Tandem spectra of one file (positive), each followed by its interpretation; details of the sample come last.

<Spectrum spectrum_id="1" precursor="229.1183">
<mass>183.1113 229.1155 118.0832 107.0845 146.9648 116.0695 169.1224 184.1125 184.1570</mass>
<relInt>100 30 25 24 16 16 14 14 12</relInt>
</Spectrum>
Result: Likely formula C10H16N2O4 ([M+H]+, ion C10H17N2O4+). Class: Carboxylic acids and derivatives. Confidence 0.88. Retention 50 s.
Peaks:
229.1155 = precursor
183.1113 = C9H15N2O2+ (loss of CH2O2)
116.0695 = C5H10NO2+
107.0845 = C8H11+
Candidates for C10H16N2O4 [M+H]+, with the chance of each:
Pyroglutamylvaline, CC(C)C(NC(=O)C1CCC(=O)N1)C(=O)O, p=11%
not listed, p=89%

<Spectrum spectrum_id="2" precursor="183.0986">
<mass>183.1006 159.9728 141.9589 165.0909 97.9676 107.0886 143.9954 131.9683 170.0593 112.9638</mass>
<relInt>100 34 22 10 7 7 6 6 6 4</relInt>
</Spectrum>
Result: Reads as inorganic or metal-containing ion. Confidence 0.80. Retention 50 s.

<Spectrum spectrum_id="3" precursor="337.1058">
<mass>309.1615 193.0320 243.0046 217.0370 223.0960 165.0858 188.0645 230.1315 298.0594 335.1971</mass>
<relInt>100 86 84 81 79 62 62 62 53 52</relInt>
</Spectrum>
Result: Best ion formula, uncertain: C18H18NaO5+. This ion alone may not settle the call. Retention 48 s.

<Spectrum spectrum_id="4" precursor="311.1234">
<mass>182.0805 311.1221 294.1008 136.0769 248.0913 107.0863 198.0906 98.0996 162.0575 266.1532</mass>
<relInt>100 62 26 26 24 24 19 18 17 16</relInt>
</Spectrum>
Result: [M+H]+ of C14H18N2O6; a weak lead is Glutamyltyrosine, NC(CCC(=O)NC(Cc1ccc(O)cc1)C(=O)O)C(=O)O or something close to it. Class: Carboxylic acids and derivatives. Confidence 0.60. Retention 50 s.
Peaks:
311.1221 = precursor
248.0913 = C13H14NO4+ (loss of CH5NO2)
198.0906 = C13H12NO+
182.0805 = C9H12NO3+
Candidates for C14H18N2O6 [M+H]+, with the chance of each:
Glutamyltyrosine, NC(CCC(=O)NC(Cc1ccc(O)cc1)C(=O)O)C(=O)O, p=43%
alpha-Glutamyl-Tyrosine, NC(CCC(=O)O)C(=O)NC(Cc1ccc(O)cc1)C(=O)O, p=12%
not listed, p=45%

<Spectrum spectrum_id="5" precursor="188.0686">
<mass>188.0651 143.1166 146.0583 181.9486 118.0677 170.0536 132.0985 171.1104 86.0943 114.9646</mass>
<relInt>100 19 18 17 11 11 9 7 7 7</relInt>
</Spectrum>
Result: Mass differences fit C2H2O to 146.0583. Retention 46 s.

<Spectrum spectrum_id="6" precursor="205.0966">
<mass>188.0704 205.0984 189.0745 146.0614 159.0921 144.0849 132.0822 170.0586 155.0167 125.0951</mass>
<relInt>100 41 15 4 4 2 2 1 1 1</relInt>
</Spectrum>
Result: [M+H]+ of C11H12N2O2, probably Tryptophan, NC(Cc1c[nH]c2ccccc12)C(=O)O. Class: Indoles and derivatives. Confidence 0.78. Retention 49 s.
Peaks:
188.0704 = C11H10NO2+ (loss of NH3)
Candidates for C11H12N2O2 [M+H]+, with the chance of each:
Tryptophan, NC(Cc1c[nH]c2ccccc12)C(=O)O, p=78%
not listed, p=22%

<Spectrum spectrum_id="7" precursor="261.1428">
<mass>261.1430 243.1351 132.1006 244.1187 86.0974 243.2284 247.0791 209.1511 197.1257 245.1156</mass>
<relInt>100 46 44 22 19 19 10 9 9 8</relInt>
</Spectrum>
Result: The ion is C11H21N2O5+. This scan alone may not settle the call. Retention 50 s.

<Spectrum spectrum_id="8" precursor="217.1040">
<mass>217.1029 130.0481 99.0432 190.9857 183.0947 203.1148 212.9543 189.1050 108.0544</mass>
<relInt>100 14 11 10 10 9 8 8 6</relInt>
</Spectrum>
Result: Best ion formula, uncertain: C6H13N6O3+. This scan alone may not settle the call. Retention 52 s.

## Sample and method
Species: Homo sapiens
Instrument: maXis
Preparation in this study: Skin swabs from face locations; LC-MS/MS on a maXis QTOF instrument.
Material: facial skin swab
Time: day 1, 8 hours after first use
Treatment: Colgate facial cleanser
Title: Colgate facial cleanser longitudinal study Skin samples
